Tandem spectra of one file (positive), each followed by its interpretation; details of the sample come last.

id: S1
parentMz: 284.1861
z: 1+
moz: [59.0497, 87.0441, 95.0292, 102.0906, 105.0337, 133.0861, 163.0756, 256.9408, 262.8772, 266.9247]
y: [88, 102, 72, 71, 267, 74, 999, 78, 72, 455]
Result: Best ion formula, uncertain: C15H26NO4+. Some main peaks are unassigned, so the spectrum may be mixed. Eluted at 0.2 min.

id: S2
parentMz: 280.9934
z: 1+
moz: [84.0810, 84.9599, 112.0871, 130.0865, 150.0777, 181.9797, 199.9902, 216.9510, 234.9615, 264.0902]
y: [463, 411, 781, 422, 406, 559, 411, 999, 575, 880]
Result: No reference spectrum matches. No confident formula. Eluted at 0.3 min.

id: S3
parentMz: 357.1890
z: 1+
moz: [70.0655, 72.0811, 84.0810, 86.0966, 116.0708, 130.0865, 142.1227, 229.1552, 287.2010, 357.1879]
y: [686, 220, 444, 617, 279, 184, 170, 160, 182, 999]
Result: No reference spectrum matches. No confident formula. Fragments with one fitting formula: 142.1227 C8H16NO+, 130.0865 C6H12NO2+, 116.0708 C5H10NO2+, 86.0966 C5H12N+, 84.0810 C5H10N+, 72.0811 C4H10N+, 70.0655 C4H8N+. Commonly read as 86.0966 (leucine or isoleucine immonium), 84.0810 (lysine or pipecolate immonium), 70.0655 (proline immonium), though other structures fit. Eluted at 2.0 min.

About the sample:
Organism: Mus musculus
Acquired on: Q Exactive
Sample: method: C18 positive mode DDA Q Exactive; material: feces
Title: Maternal Infant Mouse Antibiotics
Tags: antibiotics, milk
MassIVE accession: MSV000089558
